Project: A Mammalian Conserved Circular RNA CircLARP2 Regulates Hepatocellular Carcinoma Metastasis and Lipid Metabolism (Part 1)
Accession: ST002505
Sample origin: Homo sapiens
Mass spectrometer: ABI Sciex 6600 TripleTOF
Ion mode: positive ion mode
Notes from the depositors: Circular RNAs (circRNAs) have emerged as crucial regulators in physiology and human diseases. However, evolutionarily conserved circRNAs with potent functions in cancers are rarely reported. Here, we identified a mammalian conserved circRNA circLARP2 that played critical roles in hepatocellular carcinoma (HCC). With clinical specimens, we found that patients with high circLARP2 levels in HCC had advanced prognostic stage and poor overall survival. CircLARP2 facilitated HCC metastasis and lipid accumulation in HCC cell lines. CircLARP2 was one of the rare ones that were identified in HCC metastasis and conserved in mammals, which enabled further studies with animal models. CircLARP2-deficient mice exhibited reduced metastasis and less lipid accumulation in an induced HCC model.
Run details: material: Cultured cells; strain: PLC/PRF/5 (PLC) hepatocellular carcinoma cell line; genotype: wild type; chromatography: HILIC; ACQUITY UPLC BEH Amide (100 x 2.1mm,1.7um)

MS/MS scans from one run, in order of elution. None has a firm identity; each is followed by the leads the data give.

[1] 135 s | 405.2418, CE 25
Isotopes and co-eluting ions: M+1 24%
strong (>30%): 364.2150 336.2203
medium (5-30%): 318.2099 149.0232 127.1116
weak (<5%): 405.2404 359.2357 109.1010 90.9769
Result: Ranked ion formulas (unconfirmed): C19H37N2O5S+ (81% of fragment height). Fragments with one fitting formula: 127.1116 C8H15O+.

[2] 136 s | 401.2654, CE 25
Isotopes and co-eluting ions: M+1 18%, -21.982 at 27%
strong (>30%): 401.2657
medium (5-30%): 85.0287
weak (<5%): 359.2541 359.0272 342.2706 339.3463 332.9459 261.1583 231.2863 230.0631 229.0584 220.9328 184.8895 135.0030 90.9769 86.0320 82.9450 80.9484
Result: Best ion formula, uncertain: C20H42KO5+. Another ion of the same compound would help confirm this.

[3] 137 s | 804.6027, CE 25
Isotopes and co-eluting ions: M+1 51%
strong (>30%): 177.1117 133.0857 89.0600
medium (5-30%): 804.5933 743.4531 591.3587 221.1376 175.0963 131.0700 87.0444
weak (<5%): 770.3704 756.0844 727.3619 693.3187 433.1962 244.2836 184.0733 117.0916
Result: Best ion formula, uncertain: C40H86NO14+.
Possible structures for C40H82O14 [M+NH4]+ (probability): CCCCCCCCCCCCCCOCCOCCOCCOCCOCCOCCOCCOCCOCCOCCOCCOCCOCCO: 0.42 | something else: 0.58
Peak formulas, by exact mass: 591.3587: C26H55O14+ | 221.1376: C10H21O5+ | 177.1117: C8H17O4+ | 175.0963: C8H15O4+ | 133.0857: C6H13O3+ | 131.0700: C6H11O3+ | 89.0600: C4H9O2+ | 87.0444: C4H7O2+

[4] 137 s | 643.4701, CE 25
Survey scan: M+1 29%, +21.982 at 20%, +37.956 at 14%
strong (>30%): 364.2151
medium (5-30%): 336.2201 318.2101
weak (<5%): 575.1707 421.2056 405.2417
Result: Ranked ion formulas (unconfirmed): C35H67N2O6S+ (75% of fragment height).

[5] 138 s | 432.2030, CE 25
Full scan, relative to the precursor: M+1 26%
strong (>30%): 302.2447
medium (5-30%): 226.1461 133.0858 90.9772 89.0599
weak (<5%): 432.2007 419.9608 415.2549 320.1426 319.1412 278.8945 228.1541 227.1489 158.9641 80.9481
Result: Fragments with one fitting formula: 133.0858 C6H13O3+, 89.0599 C4H9O2+.

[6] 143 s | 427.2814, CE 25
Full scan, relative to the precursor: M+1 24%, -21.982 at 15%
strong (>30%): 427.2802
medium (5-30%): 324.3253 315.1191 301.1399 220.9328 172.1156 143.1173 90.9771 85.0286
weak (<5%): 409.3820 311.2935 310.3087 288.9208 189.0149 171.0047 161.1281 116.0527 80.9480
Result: Fragments with one fitting formula: 161.1281 C7H17N2O2+, 85.0286 C4H5O2+.

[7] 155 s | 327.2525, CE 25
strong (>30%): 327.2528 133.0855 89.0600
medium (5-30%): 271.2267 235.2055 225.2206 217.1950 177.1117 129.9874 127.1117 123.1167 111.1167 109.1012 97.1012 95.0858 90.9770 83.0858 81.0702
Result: Tentatively the lipid MG 16:2 (C19H34O4, [M+H]+).
Peak formulas, by exact mass: 327.2528: precursor | 271.2267: C16H31O3+ loss of C3H4O | 235.2055: C16H27O+ loss of C3H8O3 | 225.2206: C15H29O+ loss of C4H6O3 | 217.1950: C16H25+ loss of C3H10O4 | 127.1117: C8H15O+ | 123.1167: C9H15+ | 111.1167: C8H15+ | 109.1012: C8H13+ | 97.1012: C7H13+ | 95.0858: C7H11+ | 83.0858: C6H11+ | 81.0702: C6H9+

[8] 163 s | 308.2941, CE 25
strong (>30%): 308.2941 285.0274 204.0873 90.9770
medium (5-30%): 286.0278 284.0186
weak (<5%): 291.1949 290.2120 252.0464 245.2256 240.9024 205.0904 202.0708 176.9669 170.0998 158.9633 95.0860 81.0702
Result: Ion formula C20H38NO+; adduct and structure open. Another ion of the same compound would help confirm this. Much of the strong signal is not assigned to this ion. The spectrum may be mixed.
